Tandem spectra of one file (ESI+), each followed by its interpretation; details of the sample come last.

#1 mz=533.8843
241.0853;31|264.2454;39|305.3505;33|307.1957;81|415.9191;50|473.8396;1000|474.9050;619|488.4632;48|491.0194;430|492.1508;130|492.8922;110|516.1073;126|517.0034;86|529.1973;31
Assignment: Likely inorganic or metal-containing ion. This scan alone may not settle the call. RT = 41.4 min

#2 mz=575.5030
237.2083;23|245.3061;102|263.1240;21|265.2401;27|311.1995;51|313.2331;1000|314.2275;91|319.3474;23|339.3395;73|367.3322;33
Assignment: Ion formula C37H67O4+; adduct and structure open. This scan alone may not settle the call. Much of the strong signal is not assigned to this ion. RT = 41.4 min

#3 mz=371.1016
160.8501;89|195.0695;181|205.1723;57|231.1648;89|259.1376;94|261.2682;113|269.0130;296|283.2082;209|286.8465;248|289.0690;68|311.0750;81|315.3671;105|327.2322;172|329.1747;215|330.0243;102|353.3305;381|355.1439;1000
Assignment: Likely siloxane background ion. This scan alone may not settle the call. RT = 41.4 min

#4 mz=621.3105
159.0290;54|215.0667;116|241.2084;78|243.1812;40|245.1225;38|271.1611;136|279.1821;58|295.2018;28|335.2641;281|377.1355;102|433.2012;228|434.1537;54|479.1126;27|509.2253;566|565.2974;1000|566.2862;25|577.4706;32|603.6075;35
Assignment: Ion formula C33H51O7P2+; adduct and structure open. This scan alone may not settle the call. RT = 41.5 min

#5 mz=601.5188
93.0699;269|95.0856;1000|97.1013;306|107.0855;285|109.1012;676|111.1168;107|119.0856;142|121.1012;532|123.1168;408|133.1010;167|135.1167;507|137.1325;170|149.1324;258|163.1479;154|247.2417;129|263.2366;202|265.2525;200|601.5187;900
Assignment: C39H69O4+; most likely C39H70O5 as [M+H-H2O]+. No structure assigned. RT = 41.5 min.
Peak formulas, by exact mass: 93.0699 C7H9+; 95.0856 C7H11+; 97.1013 C7H13+; 107.0855 C8H11+; 109.1012 C8H13+; 111.1168 C8H15+; 119.0856 C9H11+; 121.1012 C9H13+; 123.1168 C9H15+; 133.1010 C10H13+; 135.1167 C10H15+; 137.1325 C10H17+; 149.1324 C11H17+; 163.1479 C12H19+; 247.2417 C18H31+; 263.2366 C18H31O+; 265.2525 C18H33O+; 601.5187 C39H69O4+ (precursor)

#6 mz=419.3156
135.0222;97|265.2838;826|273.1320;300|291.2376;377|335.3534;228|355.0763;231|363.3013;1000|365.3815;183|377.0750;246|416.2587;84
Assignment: Ion formula C26H43O4+; adduct and structure open. This scan alone may not settle the call. RT = 41.7 min

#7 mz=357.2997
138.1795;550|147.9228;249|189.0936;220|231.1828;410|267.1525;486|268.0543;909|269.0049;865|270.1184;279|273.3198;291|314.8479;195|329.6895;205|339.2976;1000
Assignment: Tentative composition C21H41O4+. This scan alone may not settle the call. RT = 41.8 min

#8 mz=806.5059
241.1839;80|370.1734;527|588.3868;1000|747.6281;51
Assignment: C48H69N3NaO6+; most likely C48H69N3O6 as [M+Na]+. No structure assigned. Likely class: Benzene and substituted derivatives. This scan alone may not settle the call. RT = 42.1 min.
Candidates for C48H69N3O6 [M+Na]+, with the chance of each: Irganox 3114, CC(C)(C)c1cc(Cn2c(=O)n(Cc3cc(C(C)(C)C)c(O)c(C(C)(C)C)c3)c(=O)n(Cc3cc(C(C)(C)C)c(O)c(C(C)(C)C)c3)c2=O)cc(C(C)(C)C)c1O, p=0.30; something else, p=0.70
Peak formulas, by exact mass: 370.1734 C18H25N3NaO4+; 588.3868 C35H53N2NaO4+•

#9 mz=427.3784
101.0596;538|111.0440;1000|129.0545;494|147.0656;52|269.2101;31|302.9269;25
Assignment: C26H51O4+; most likely C26H50O4 as [M+H]+. No structure assigned. RT = 42.3 min.
Candidates for C26H50O4 [M+H]+, with the chance of each: bis(8-methylnonyl) hexanedioate, CC(C)CCCCCCCOC(=O)CCCCC(=O)OCCCCCCCC(C)C, p=0.21; didecyl hexanedioate, CCCCCCCCCCOC(=O)CCCCC(=O)OCCCCCCCCCC, p=0.08; bis(5-methyl-2-propan-2-ylhexyl) hexanedioate, CC(C)CCC(COC(=O)CCCCC(=O)OCC(CCC(C)C)C(C)C)C(C)C, p=0.03; something else, p=0.68
Peak formulas, by exact mass: 101.0596 C5H9O2+; 111.0440 C6H7O2+; 129.0545 C6H9O3+; 147.0656 C6H11O4+

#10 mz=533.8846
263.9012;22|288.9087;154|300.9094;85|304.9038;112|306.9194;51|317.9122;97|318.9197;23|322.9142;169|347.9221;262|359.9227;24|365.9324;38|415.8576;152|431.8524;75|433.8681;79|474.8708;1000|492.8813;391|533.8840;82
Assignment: Likely inorganic or metal-containing ion. RT = 42.4 min

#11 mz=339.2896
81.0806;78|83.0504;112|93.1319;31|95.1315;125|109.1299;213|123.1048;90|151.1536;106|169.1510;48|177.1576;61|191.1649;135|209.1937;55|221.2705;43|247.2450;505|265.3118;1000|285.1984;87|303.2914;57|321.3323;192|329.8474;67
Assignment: Ion formula C21H39O3+; adduct and structure open. This scan alone may not settle the call. Much of the strong signal is not assigned to this ion. RT = 42.7 min

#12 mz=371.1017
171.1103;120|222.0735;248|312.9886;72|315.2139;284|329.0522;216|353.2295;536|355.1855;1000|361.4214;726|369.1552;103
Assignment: Likely siloxane background ion. This scan alone may not settle the call. RT = 42.7 min

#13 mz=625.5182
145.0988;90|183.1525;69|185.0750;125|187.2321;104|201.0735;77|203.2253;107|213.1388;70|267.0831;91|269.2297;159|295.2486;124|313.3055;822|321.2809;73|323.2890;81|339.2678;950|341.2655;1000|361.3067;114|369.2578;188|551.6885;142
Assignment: Tentative composition C41H69O4+. This scan alone may not settle the call. RT = 43.1 min

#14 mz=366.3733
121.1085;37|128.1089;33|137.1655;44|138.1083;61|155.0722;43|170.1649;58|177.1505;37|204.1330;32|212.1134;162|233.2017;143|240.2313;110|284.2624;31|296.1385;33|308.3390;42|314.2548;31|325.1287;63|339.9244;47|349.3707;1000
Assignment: Tentative composition C24H48NO+. RT = 43.2 min.
Peak formulas, by exact mass: 240.2313 C15H30NO+ loss of C9H18

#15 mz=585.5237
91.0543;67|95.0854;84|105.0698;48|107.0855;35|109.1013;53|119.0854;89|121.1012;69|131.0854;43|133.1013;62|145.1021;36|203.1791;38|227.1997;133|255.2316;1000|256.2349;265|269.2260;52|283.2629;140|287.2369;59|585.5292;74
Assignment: Tentative composition C39H69O3+. This scan alone may not settle the call. RT = 43.3 min.
Candidates for C39H68O3 [M+H]+, with the chance of each: nonadecanoyl (5Z,8Z,11Z,14Z)-icosa-5,8,11,14-tetraenoate, CCCCCC=CCC=CCC=CCC=CCCCC(=O)OC(=O)CCCCCCCCCCCCCCCCCC, p=0.15; something else, p=0.85
Peak formulas, by exact mass: 91.0543 C7H7+; 95.0854 C7H11+; 105.0698 C8H9+; 109.1013 C8H13+; 119.0854 C9H11+; 121.1012 C9H13+; 131.0854 C10H11+; 133.1013 C10H13+; 227.1997 C14H27O2+; 255.2316 C16H31O2+; 269.2260 C20H29+; 283.2629 C18H35O2+; 287.2369 C20H31O+; 585.5292 C39H69O3+ (precursor)

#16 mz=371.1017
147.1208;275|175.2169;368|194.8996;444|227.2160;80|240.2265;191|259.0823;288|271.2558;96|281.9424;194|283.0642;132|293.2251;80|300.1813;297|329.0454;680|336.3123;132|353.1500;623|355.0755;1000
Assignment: Likely siloxane background ion. This scan alone may not settle the call. RT = 43.8 min

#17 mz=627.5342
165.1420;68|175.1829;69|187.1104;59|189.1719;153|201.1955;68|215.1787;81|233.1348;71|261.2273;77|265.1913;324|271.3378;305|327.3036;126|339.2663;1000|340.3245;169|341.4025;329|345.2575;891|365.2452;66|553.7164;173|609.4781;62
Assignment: Tentative composition C41H71O4+. This scan alone may not settle the call. RT = 43.8 min

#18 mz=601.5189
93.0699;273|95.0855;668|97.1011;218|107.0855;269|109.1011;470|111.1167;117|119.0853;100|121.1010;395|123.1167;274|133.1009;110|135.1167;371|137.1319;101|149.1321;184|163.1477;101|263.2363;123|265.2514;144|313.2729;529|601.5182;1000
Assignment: Tentative composition C39H69O4+. RT = 44.3 min.
Peak formulas, by exact mass: 93.0699 C7H9+; 95.0855 C7H11+; 97.1011 C7H13+; 107.0855 C8H11+; 109.1011 C8H13+; 111.1167 C8H15+; 119.0853 C9H11+; 121.1010 C9H13+; 123.1167 C9H15+; 133.1009 C10H13+; 135.1167 C10H15+; 137.1319 C10H17+; 149.1321 C11H17+; 163.1477 C12H19+; 263.2363 C18H31O+; 265.2514 C18H33O+; 313.2729 C19H37O3+; 601.5182 C39H69O4+ (precursor)

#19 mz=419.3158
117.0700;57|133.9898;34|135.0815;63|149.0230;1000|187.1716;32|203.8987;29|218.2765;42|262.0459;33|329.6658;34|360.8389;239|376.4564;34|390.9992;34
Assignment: C26H43O4+; most likely C26H42O4 as [M+H]+. No structure assigned. This scan alone may not settle the call. RT = 44.4 min.
Candidates for C26H42O4 [M+H]+, with the chance of each: Diisononyl phthalate, CC(C)CCCCCCOC(=O)c1ccccc1C(=O)OCCCCCCC(C)C, p=0.30; Octyl decyl phthalate, CCCCCCCCCCOC(=O)c1ccccc1C(=O)OCCCCCCCC, p=0.03; something else, p=0.67
Peak formulas, by exact mass: 117.0700 C9H9+; 149.0230 C8H5O3+

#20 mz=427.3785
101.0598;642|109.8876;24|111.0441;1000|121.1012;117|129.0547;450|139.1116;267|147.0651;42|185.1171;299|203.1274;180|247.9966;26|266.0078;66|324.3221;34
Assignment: C26H51O4+; most likely C26H50O4 as [M+H]+. No structure assigned. RT = 44.4 min.
Candidates for C26H50O4 [M+H]+, with the chance of each: bis(8-methylnonyl) hexanedioate, CC(C)CCCCCCCOC(=O)CCCCC(=O)OCCCCCCCC(C)C, p=0.21; didecyl hexanedioate, CCCCCCCCCCOC(=O)CCCCC(=O)OCCCCCCCCCC, p=0.08; bis(5-methyl-2-propan-2-ylhexyl) hexanedioate, CC(C)CCC(COC(=O)CCCCC(=O)OCC(CCC(C)C)C(C)C)C(C)C, p=0.03; something else, p=0.68
Peak formulas, by exact mass: 101.0598 C5H9O2+; 111.0441 C6H7O2+; 121.1012 C9H13+; 129.0547 C6H9O3+; 139.1116 C9H15O+; 147.0651 C6H11O4+; 185.1171 C10H17O3+; 203.1274 C10H19O4+

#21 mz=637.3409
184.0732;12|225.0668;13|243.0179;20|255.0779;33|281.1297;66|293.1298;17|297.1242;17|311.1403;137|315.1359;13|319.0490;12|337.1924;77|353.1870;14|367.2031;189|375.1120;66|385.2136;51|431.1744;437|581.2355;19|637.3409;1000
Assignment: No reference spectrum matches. Formula candidates: C34H55O7P2+ 0.25. RT = 44.5 min

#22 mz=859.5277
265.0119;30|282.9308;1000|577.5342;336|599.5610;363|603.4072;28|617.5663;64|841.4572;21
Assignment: Tentative composition C43H81NaO13P+. This scan alone may not settle the call. Much of the strong signal is not assigned to this ion. RT = 44.6 min

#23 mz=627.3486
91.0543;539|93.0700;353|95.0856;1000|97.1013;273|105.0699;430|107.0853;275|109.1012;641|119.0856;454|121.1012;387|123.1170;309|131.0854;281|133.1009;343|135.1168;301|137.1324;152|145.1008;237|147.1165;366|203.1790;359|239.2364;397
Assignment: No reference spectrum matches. Formula candidates: C31H51N2O11+ 0.33. Small ions: 147.1165 C11H15+, 145.1008 C11H13+, 137.1324 C10H17+, 135.1168 C10H15+, 133.1009 C10H13+, 131.0854 C10H11+, 123.1170 C9H15+, 121.1012 C9H13+, 119.0856 C9H11+, 109.1012 C8H13+, 107.0853 C8H11+, 105.0699 C8H9+, 97.1013 C7H13+, 95.0856 C7H11+, 93.0700 C7H9+, 91.0543 C7H7+. RT = 44.8 min

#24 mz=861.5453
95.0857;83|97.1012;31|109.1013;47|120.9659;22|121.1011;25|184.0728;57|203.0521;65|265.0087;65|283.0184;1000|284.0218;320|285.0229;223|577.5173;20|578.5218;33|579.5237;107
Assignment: Tentative composition C43H83NaO13P+. RT = 44.9 min.
Peak formulas, by exact mass: 95.0857 C7H11+; 109.1013 C8H13+; 203.0521 C6H12NaO6+; 265.0087 C6H11NaO8P+; 283.0184 C6H13NaO9P+

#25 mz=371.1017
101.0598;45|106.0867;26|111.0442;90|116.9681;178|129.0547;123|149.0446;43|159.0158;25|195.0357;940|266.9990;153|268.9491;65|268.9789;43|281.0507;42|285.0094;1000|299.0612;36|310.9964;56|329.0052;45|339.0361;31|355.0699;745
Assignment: Likely siloxane background ion. RT = 45.0 min

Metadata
Organism: Homo sapiens
MS platform: LTQ Orbitrap Velos
Treatment: mock infection
Extract: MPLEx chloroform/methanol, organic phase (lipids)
Time: 0 h
Material: cultured lung cells, lipid extract
Method: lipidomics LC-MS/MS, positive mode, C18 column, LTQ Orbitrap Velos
Strain: Calu-3
Title: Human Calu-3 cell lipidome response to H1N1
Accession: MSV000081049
